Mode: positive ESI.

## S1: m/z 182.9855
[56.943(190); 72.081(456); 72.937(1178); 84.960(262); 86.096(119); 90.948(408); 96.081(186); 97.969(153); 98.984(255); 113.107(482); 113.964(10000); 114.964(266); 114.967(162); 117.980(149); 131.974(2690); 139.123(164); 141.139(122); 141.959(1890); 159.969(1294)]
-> Reads as inorganic or metal-containing ion. (p = 0.80). Elutes at 3.1 min.

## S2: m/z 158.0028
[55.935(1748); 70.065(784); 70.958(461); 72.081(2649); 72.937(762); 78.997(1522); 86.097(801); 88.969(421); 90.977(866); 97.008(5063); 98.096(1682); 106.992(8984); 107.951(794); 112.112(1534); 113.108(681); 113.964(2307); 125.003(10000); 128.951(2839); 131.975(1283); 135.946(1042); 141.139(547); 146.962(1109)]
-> Not annotated. Elutes at 3.1 min.

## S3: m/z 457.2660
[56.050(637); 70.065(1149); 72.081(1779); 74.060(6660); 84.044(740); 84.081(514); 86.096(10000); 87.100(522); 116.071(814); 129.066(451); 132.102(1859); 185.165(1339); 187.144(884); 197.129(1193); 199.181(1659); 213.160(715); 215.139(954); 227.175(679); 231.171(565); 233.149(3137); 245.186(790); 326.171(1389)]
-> Ion C21H37N4O7+, likely [M+H]+ of C21H36N4O7; structure open. Class: Polypeptides. (p = 0.86). Elutes at 3.1 min.
Annotated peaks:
- 326.171 C15H24N3O5+
- 245.186 C12H25N2O3+
- 233.149 C10H21N2O4+
- 231.171 C11H23N2O3+
- 227.175 C12H23N2O2+
- 215.139 C10H19N2O3+
- 213.160 C11H21N2O2+
- 199.181 C11H23N2O+
- 197.129 C10H17N2O2+
- 187.144 C9H19N2O2+
- 185.165 C10H21N2O+
- 132.102 C6H14NO2+
- 129.066 C5H9N2O2+
- 116.071 C5H10NO2+
- 86.096 C5H12N+
- 84.081 C5H10N+
- 84.044 C4H6NO+
- 74.060 C3H8NO+
- 72.081 C4H10N+
- 70.065 C4H8N+
- 56.050 C3H6N+

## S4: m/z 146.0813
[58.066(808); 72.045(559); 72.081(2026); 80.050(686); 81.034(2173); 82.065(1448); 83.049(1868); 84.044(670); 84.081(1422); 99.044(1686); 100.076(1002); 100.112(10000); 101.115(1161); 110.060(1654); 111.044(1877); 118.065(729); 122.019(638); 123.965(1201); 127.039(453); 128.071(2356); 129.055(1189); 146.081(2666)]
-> Ion C6H12NO3+, likely [M+H]+ of C6H11NO3; structure open. A better scan would help confirm this. (p = 0.74). Elutes at 3.1 min.
Annotated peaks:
- 146.081 C6H12NO3+ precursor
- 129.055 C6H9O3+ (loss of NH3)
- 128.071 C6H10NO2+ (loss of H2O)
- 111.044 C6H7O2+ (loss of H2O + NH3)
- 110.060 C6H8NO+ (loss of 2 H2O)
- 100.076 C5H10NO+ (loss of CH2O2)
- 99.044 C5H7O2+ (loss of CH5NO)
- 84.081 C5H10N+ (loss of CH2O3)
- 84.044 C4H6NO+ (loss of C2H6O2)
- 83.049 C5H7O+ (loss of CH5NO2)
- 82.065 C5H8N+ (loss of CH2O2 + H2O)
- 81.034 C5H5O+ (loss of CH7NO2)
- 80.050 C5H6N+ (loss of CH6O3)
- 72.081 C4H10N+ (loss of C2H2O3)
- 72.045 C3H6NO+ (loss of C3H6O2)
- 58.066 C3H8N+ (loss of C3H4O3)

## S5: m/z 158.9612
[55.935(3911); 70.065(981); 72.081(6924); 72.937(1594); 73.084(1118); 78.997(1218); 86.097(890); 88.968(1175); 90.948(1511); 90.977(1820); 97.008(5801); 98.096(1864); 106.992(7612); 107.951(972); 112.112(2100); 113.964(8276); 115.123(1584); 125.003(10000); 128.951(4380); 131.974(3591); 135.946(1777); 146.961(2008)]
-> Reads as inorganic or metal-containing ion. (p = 0.80). Elutes at 3.1 min.

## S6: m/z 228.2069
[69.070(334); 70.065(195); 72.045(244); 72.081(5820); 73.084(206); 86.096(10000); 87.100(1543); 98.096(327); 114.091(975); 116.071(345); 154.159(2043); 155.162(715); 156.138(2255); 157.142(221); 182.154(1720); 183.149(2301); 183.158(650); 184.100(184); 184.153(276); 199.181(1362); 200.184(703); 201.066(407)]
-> The ion is C12H26N3O+. A better scan would help confirm this. (p = 0.94). Elutes at 3.2 min.
Annotated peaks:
- 199.181 C11H23N2O+ (loss of CH3N)
- 183.149 C10H19N2O+ (loss of C2H7N)
- 182.154 C11H20NO+ (loss of CH6N2)
- 156.138 C9H18NO+ (loss of C3H8N2)
- 154.159 C10H20N+ (loss of C2H6N2O)
- 114.091 C6H12NO+
- 86.096 C5H12N+
- 72.081 C4H10N+

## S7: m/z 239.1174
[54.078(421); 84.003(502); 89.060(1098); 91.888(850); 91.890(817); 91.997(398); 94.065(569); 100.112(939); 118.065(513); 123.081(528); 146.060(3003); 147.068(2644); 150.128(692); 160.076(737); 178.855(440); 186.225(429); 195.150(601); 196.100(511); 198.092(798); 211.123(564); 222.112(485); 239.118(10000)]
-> Ion C15H15N2O+, likely [M+H]+ of C15H14N2O; structure open. A better scan would help confirm this. (p = 0.83). Elutes at 3.2 min.
Annotated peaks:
- 239.118 C15H15N2O+ precursor
- 211.123 C14H15N2+ (loss of CO)
- 198.092 C13H12NO+ (loss of C2H3N)
- 196.100 C13H12N2+•
- 160.076 C10H10NO+ (loss of C5H5N)
- 147.068 C9H9NO+•
- 146.060 C9H8NO+ (loss of C6H7N)
- 123.081 C8H11O+
- 118.065 C8H8N+
- 94.065 C6H8N+

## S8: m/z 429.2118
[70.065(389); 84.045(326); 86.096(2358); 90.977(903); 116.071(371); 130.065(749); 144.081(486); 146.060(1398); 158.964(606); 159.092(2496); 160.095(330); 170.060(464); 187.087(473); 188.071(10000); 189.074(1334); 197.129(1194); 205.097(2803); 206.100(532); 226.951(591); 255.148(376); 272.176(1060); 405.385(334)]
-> Ion C22H29N4O5+, likely [M+H]+ of C22H28N4O5; structure open. (p = 0.84). Elutes at 3.2 min.
Chance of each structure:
- CC(C)CC(NC(=O)C1CCC(=O)N1)C(=O)NC(Cc1c[nH]c2ccccc12)C(=O)O as [M+H]+ (in silico) 0.07
- CC(C)CC(NC(=O)C(N)CCC(=O)O)C(=O)NC(Cc1c[nH]c2ccccc12)C(=O)O as [M+H-H2O]+ 0.04
- not listed 0.89
Annotated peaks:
- 272.176 C16H22N3O+
- 205.097 C11H13N2O2+
- 197.129 C10H17N2O2+
- 188.071 C11H10NO2+
- 187.087 C11H11N2O+
- 170.060 C11H8NO+
- 159.092 C10H11N2+
- 146.060 C9H8NO+
- 144.081 C10H10N+
- 130.065 C9H8N+
- 86.096 C5H12N+

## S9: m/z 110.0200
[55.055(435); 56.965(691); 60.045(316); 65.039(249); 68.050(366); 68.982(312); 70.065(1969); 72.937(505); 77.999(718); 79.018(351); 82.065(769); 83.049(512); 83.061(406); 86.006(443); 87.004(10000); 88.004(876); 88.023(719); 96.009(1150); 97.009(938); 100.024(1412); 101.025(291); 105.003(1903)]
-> Likely magnesium adduct ion: MgC2H4N3O+. (p = 0.91). Elutes at 3.3 min.

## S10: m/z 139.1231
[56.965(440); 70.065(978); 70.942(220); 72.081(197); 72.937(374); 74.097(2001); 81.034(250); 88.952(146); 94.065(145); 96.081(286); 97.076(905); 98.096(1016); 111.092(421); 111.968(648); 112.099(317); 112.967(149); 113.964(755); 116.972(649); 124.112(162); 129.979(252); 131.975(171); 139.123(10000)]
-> Tentative composition C8H15N2+. A better scan would help confirm this. (p = 0.72). Elutes at 3.3 min.
Annotated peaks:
- 139.123 C8H15N2+ precursor
- 111.092 C6H11N2+ (loss of C2H4)
- 98.096 C6H12N+ (loss of C2H3N)
- 97.076 C5H9N2+ (loss of C3H6)
- 96.081 C6H10N+ (loss of C2H5N)
- 94.065 C6H8N+ (loss of C2H7N)
- 74.097 C4H12N+ (loss of C4H3N)
- 72.081 C4H10N+ (loss of C4H5N)
- 70.065 C4H8N+ (loss of C4H7N)

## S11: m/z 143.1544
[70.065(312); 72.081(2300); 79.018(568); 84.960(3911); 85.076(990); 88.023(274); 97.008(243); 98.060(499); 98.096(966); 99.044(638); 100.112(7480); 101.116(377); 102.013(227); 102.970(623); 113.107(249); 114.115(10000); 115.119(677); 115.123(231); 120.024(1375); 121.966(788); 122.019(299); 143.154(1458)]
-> Ion C8H19N2+, likely [M+H]+ of C8H18N2; structure open. (p = 0.74). Elutes at 3.3 min.
Annotated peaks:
- 143.154 C8H19N2+ precursor
- 100.112 C6H14N+ (loss of C2H5N)
- 98.096 C6H12N+ (loss of C2H7N)
- 85.076 C4H9N2+ (loss of C4H10)
- 72.081 C4H10N+ (loss of C4H9N)

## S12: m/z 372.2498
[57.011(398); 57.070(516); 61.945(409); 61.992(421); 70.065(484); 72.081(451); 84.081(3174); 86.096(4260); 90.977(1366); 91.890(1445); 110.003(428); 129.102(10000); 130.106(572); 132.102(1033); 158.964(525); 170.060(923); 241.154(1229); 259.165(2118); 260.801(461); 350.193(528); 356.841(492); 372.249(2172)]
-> Ion C18H34N3O5+, likely [M+H]+ of C18H33N3O5; structure open. Class: Carboxylic acids and derivatives. (p = 0.89). Elutes at 3.3 min.
Annotated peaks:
- 372.249 C18H34N3O5+ precursor
- 259.165 C12H23N2O4+
- 241.154 C12H21N2O3+
- 170.060 C11H8NO+
- 132.102 C6H14NO2+
- 129.102 C6H13N2O+
- 86.096 C5H12N+
- 84.081 C5H10N+
- 72.081 C4H10N+
- 70.065 C4H8N+
- 57.070 C4H9+

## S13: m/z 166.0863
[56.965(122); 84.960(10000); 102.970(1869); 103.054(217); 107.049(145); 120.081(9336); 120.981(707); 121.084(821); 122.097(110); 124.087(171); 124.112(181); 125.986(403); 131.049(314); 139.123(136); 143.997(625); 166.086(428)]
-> The ion is C9H12NO2+. A better scan would help confirm this. Some main peaks are unassigned, so the spectrum may be mixed. Elutes at 3.3 min.

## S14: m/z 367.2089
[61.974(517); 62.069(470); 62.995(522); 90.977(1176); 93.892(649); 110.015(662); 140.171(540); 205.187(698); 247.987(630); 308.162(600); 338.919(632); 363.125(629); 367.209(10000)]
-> The ion is C18H32NaO6+. A better scan would help confirm this. Elutes at 3.3 min.

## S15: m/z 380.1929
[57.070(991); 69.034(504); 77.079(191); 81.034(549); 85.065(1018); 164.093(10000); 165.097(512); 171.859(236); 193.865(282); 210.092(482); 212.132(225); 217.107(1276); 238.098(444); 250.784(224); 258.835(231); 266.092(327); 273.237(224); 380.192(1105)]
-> [M+H]+ of C17H25N5O5; a weak lead is CCCCC(=O)OC1C(O)C(CO)OC1n1cnc2c(N(C)C)ncnc21 or something close to it. (p = 0.51). Elutes at 3.3 min.
Chance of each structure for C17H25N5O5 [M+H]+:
- CC(C)CC(=O)OCC1OC(n2cnc3c(N(C)C)ncnc32)C(O)C1O (in silico) 0.09
- CCCCC(=O)OC1C(O)C(CO)OC1n1cnc2c(N(C)C)ncnc21 0.07
- CCCCC(=O)OC1C(O)C(O)COC1n1cnc2c(N(C)C)ncnc21 0.04
- Cc1nc2c(ncn2C2OC(CO)C(O)C2OC(=O)CC(C)C)c(=N)n1C 0.04
- not listed 0.76
Annotated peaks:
- 380.192 C17H26N5O5+ precursor
- 238.098 C14H12N3O+
- 217.107 C10H17O5+
- 210.092 C14H12NO+
- 164.093 C7H10N5+
- 85.065 C5H9O+
- 81.034 C5H5O+
- 69.034 C4H5O+
- 57.070 C4H9+

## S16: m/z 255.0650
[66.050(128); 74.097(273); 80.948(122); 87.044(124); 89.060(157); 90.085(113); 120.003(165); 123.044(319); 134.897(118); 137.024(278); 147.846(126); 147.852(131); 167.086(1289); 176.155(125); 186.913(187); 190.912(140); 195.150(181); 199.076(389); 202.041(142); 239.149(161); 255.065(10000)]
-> Ion C15H11O4+, likely [M+H]+ of C15H10O4; structure open. (p = 0.86). Elutes at 3.4 min.
Chance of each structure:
- Daidzein, O=c1c(-c2ccc(O)cc2)coc2cc(O)ccc12 as [M+H]+ 0.30
- Hispidol, O=C1C(=Cc2ccc(O)cc2)Oc2cc(O)ccc21 as [M+H]+ 0.08
- 4-(7-hydroxychromenylium-2-yl)benzene-1,2-diol, Oc1ccc2ccc(-c3ccc(O)c(O)c3)[o+]c2c1 as [M]+ 0.03
- not listed 0.59
Annotated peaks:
- 255.065 C15H11O4+ precursor
- 199.076 C13H11O2+ (loss of C2O2)
- 167.086 C13H11+ (loss of C2O4)
- 137.024 C7H5O3+
- 123.044 C7H7O2+

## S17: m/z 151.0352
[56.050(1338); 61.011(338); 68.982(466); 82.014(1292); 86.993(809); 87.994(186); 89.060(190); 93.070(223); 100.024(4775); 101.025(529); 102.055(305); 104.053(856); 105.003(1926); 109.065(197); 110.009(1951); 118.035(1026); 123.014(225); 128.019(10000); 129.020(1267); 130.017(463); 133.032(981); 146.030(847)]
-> Likely magnesium adduct ion: MgC5H7N2O2+. (p = 0.79). Elutes at 3.4 min.

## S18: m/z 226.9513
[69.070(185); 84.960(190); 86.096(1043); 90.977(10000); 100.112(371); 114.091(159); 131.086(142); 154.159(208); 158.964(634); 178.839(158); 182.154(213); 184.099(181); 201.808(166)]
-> Likely salt cluster ion: C3H3O6Na4+. (p = 0.97). Elutes at 3.5 min.

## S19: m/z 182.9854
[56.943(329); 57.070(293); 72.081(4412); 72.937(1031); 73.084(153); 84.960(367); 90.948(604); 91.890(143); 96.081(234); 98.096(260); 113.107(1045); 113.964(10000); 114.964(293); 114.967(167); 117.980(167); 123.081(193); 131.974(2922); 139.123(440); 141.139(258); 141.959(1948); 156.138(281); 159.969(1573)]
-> Likely iron adduct ion: FeC5H7N2O2+. (p = 0.82). Elutes at 3.5 min.

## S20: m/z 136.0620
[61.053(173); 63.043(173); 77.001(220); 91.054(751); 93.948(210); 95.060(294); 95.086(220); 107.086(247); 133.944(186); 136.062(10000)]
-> Tentative composition C5H6N5+. Elutes at 3.5 min.

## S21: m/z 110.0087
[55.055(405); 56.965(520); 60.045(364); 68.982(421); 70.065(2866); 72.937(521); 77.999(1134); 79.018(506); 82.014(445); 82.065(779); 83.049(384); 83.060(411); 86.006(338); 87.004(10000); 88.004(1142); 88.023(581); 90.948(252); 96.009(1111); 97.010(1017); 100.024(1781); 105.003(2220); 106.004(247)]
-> Likely magnesium adduct ion: MgC3H4NO2+. (p = 0.94). Elutes at 3.5 min.

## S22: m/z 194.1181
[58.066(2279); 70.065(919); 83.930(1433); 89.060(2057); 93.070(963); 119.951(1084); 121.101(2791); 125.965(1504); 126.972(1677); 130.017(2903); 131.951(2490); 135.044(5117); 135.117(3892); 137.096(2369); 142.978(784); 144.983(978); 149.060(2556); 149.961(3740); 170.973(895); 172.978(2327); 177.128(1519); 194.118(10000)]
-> Tentative composition C11H16NO2+. A better scan would help confirm this. Elutes at 3.6 min.

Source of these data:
Source: Bacteroides massiliensis
Instrument: Q Exactive
Preparation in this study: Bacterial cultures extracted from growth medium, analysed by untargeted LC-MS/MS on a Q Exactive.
Run details: strain: G000312445 | Phocaeicola massiliensis B84634 = Timone 84634 = DSM 17679 = JCM 13223; treatment: bile acids added; material: bacterial culture; time: 72 h
Study: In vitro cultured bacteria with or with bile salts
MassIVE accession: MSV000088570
